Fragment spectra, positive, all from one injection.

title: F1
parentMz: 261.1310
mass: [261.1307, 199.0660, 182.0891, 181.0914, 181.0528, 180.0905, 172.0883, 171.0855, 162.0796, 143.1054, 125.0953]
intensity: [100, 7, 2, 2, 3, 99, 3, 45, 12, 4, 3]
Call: Ion formula C10H22NaO6+; adduct and structure open. Another ion of the same compound would help confirm this. RT = 0.9 min

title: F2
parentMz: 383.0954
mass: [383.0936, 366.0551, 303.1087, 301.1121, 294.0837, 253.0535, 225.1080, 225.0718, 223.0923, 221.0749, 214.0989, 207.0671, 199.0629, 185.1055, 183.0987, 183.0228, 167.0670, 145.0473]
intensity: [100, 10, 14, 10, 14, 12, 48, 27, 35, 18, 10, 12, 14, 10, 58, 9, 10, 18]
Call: Ion formula probably C15H20NaO10+. Another ion of the same compound would help confirm this. RT = 0.9 min

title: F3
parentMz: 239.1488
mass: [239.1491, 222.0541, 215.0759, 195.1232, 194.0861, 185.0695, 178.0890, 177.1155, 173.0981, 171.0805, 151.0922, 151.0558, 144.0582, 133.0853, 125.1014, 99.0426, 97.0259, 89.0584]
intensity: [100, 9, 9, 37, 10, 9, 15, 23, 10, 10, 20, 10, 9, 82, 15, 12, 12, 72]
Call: Tentatively pentaethylene glycol, OCCOCCOCCOCCOCCO or a related isomer (C10H22O6, [M+H]+). RT = 0.9 min

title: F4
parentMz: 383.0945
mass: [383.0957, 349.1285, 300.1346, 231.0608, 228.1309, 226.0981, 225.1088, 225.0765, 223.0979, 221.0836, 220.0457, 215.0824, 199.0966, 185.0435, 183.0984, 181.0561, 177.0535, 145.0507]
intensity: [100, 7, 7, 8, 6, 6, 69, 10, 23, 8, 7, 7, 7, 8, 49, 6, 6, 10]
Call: Ion formula probably C15H20NaO10+. Another ion of the same compound would help confirm this. RT = 0.9 min

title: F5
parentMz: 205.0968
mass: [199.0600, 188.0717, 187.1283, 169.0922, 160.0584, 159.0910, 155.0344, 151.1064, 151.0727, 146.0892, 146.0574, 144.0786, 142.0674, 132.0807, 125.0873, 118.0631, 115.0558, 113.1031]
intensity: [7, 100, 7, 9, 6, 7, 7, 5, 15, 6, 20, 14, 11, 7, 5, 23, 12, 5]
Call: Ion formula C11H13N2O2+; adduct and structure open. A better scan would help confirm this. RT = 0.9 min

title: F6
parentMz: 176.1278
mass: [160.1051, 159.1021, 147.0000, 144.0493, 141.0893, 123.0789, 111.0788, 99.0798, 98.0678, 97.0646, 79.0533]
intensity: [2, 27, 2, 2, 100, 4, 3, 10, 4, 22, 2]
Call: Ion formula C8H18NO3+; adduct and structure open. A better scan would help confirm this. RT = 1.0 min

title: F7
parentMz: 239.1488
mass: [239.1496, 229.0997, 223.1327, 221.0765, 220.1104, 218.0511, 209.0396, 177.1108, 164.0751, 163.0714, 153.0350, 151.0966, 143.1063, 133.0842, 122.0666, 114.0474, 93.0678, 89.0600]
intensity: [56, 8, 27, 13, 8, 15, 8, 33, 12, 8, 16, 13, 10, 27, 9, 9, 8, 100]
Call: Tentatively pentaethylene glycol, OCCOCCOCCOCCOCCO or a related isomer (C10H22O6, [M+H]+). Confidence 0.58. RT = 1.0 min.
Ranked candidates for C10H22O6 [M+H]+: pentaethylene glycol, OCCOCCOCCOCCOCCO, p=43%; other, p=57%

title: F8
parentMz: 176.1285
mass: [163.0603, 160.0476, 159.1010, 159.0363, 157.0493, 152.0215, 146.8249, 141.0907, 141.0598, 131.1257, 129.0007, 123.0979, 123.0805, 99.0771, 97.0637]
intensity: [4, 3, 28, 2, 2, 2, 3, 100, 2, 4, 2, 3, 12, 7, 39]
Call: Likely formula C8H14O3 ([M+NH4]+, ion C8H18NO3+). A better scan would help confirm this. Confidence 0.81. RT = 1.0 min

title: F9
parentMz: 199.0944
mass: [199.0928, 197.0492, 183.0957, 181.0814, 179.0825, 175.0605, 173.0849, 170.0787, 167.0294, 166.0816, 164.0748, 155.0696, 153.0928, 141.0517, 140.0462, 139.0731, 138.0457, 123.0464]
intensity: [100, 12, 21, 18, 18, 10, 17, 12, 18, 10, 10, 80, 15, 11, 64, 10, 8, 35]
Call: Ion formula probably C8H16NaO4+. Another ion of the same compound would help confirm this. RT = 1.0 min

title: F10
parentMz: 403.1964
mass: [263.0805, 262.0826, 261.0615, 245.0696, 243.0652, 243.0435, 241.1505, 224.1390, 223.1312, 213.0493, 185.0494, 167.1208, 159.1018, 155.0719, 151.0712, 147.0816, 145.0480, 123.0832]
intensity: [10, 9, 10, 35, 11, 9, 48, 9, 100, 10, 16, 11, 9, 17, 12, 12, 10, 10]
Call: Ion formula C19H31O9+; adduct and structure open. A better scan would help confirm this. RT = 1.0 min

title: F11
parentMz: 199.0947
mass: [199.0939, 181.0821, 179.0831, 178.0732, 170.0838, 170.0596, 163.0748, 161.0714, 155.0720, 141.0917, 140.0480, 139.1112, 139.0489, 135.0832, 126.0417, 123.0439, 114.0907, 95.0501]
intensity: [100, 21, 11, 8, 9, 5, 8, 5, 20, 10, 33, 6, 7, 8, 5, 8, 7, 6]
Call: Ion formula probably C8H16NaO4+. Another ion of the same compound would help confirm this. RT = 1.0 min

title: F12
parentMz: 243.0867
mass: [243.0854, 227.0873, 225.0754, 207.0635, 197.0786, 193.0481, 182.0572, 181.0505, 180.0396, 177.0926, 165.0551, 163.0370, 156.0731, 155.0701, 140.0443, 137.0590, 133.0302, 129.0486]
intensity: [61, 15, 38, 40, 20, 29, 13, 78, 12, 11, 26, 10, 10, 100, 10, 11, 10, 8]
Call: Ion formula probably C11H15O6+. RT = 1.1 min

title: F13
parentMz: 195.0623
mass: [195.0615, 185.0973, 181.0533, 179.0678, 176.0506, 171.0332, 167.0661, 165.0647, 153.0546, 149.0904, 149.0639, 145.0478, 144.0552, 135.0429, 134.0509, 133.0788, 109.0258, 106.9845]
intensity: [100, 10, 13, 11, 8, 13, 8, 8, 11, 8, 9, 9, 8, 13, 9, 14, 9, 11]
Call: Ion formula probably C8H12NaO4+. A better scan would help confirm this. RT = 1.1 min

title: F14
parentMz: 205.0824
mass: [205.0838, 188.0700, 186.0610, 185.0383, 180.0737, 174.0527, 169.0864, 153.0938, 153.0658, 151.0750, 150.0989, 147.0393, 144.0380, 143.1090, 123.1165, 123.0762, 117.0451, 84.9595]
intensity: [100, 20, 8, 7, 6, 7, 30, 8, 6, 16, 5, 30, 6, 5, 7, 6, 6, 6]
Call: Low-mass fragments fit 153.0658 C7H9N2O2+, 151.0750 C9H11O2+. RT = 1.1 min

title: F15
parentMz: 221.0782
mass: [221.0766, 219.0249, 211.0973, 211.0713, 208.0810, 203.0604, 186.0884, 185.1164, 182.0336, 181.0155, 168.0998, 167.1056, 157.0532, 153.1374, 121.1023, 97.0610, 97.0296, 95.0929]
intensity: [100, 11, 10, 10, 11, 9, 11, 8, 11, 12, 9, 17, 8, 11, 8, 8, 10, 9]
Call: Ion formula probably C10H14NaO4+. Another ion of the same compound would help confirm this. RT = 1.1 min

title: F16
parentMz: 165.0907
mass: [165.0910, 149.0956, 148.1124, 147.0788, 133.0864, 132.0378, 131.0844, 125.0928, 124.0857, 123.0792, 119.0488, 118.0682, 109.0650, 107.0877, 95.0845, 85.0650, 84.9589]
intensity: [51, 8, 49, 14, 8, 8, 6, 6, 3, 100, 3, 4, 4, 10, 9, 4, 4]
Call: Likely formula C10H12O2 ([M+H]+, ion C10H13O2+). A better scan would help confirm this. Confidence 0.83. RT = 1.1 min.
Ranked candidates for C10H12O2 [M+H]+: (3,4-dimethylphenyl) acetate, CC(=O)Oc1ccc(C)c(C)c1, p=4%; 2,5-Dimethylphenyl acetate, CC(=O)Oc1cc(C)ccc1C, p=3%; 3,4-bis(ethenyl)hex-3-ene-2,5-dione, C=CC(C(C)=O)=C(C=C)C(C)=O, p=3%; other, p=90%

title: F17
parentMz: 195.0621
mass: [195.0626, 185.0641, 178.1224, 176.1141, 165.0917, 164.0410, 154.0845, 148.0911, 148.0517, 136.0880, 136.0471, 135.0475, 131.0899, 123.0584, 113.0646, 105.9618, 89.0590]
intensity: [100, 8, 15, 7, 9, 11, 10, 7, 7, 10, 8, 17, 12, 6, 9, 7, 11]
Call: Ion formula probably C8H12NaO4+. A better scan would help confirm this. RT = 1.1 min

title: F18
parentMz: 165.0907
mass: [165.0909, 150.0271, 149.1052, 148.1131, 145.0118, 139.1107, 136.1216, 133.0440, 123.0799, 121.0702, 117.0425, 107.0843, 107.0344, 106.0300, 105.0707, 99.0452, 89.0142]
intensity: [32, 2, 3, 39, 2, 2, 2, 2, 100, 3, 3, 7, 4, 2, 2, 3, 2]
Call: Likely formula C10H12O2 ([M+H]+, ion C10H13O2+). Confidence 0.89. RT = 1.1 min.
Ranked candidates for C10H12O2 [M+H]+: (3,4-dimethylphenyl) acetate, CC(=O)Oc1ccc(C)c(C)c1, p=5%; 2,5-Dimethylphenyl acetate, CC(=O)Oc1cc(C)ccc1C, p=4%; 3,4-bis(ethenyl)hex-3-ene-2,5-dione, C=CC(C(C)=O)=C(C=C)C(C)=O, p=4%; other, p=87%

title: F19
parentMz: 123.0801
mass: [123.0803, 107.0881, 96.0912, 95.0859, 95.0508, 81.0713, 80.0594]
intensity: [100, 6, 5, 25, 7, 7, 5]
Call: Ion formula probably C8H11O+. RT = 1.1 min

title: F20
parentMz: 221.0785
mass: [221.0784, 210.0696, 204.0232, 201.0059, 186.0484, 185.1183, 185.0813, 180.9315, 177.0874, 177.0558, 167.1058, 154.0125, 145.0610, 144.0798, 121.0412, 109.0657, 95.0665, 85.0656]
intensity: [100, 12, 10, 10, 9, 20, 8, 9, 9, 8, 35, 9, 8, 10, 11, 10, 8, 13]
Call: Ion formula C10H14NaO4+; adduct and structure open. Another ion of the same compound would help confirm this. RT = 1.1 min

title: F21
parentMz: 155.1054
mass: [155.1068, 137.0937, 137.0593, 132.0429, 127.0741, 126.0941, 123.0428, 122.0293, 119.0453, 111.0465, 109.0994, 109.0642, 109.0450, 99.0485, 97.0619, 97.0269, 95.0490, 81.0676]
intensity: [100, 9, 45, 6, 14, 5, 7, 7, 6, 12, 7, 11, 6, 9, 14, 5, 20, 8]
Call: Neutral losses: H2O to 137.0937, C2H4 to 127.0741, CH2O2 to 109.0994, C2H6O to 109.0642. Low-mass fragments fit 109.0642 C7H9O+, 95.0490 C6H7O+. RT = 1.2 min

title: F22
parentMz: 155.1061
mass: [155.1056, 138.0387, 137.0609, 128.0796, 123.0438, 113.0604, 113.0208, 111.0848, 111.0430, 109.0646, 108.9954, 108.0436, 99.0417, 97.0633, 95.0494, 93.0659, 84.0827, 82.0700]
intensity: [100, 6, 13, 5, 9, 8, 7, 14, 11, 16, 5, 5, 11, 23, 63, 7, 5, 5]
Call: Ion formula C9H15O2+; adduct and structure open. A better scan would help confirm this. RT = 1.2 min

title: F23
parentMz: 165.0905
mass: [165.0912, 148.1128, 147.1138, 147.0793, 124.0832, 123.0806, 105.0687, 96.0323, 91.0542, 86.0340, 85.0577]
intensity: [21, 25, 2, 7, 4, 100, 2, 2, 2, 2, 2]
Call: Ion formula C10H13O2+; adduct and structure open. A better scan would help confirm this. Confidence 0.97. RT = 1.2 min

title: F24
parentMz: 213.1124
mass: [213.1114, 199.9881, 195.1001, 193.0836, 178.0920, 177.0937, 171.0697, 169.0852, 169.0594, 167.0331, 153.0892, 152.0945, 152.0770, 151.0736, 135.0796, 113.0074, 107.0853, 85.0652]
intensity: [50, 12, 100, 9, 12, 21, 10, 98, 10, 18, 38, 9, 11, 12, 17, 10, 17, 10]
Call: Ion formula probably C11H17O4+. Confidence 0.83. RT = 1.2 min.
Ranked candidates for C11H16O4 [M+H]+: Gulypyrone A, COc1cc(=O)oc(C(C)C(C)O)c1C, p=5%; Felinone A, CC1CC2=C(CO1)C(=O)C(C)(O)C(O)C2, p=4%; Germicidin O, Cc1c(C(C)C(C)O)oc(=O)c(C)c1O, p=3%; other, p=88%

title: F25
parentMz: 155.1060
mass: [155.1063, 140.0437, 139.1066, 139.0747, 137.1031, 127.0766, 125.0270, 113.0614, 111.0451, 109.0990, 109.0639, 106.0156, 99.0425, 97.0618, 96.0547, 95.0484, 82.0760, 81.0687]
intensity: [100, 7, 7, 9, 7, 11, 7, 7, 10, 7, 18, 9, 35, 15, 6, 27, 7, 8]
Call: Ion formula probably C9H15O2+. A better scan would help confirm this. RT = 1.2 min
